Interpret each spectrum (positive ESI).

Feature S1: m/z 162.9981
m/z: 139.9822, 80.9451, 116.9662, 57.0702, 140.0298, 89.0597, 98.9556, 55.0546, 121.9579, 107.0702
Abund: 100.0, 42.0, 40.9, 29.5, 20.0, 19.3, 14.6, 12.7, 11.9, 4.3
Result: Likely inorganic or metal-containing ion. It comes off at 2.4 min.

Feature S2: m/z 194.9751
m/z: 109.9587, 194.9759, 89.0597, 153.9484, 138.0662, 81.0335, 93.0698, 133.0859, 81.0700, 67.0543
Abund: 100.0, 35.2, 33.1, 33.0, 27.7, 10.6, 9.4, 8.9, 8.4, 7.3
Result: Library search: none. Formula: undetermined. It comes off at 2.4 min.

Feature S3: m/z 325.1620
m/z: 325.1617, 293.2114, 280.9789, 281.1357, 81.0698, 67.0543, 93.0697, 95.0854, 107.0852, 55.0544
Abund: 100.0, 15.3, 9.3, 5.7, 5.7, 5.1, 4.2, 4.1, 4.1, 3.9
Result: Ion formula probably C15H26NaO6+. The call may need more than this one scan. It comes off at 2.4 min.
Peak assignments: 325.1617 = precursor; 281.1357 = C13H22NaO5+; 107.0852 = C8H11+; 95.0854 = C7H11+; 93.0697 = C7H9+; 81.0698 = C6H9+; 67.0543 = C5H7+; 55.0544 = C4H7+

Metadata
Instrument: Q Exactive
Preparation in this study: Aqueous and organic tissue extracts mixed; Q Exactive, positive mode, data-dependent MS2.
This injection: run type: pooled QC; method: Q Exactive, positive mode, ddMS2
Dataset: Mice GIMap Oesophagus Positive
MassIVE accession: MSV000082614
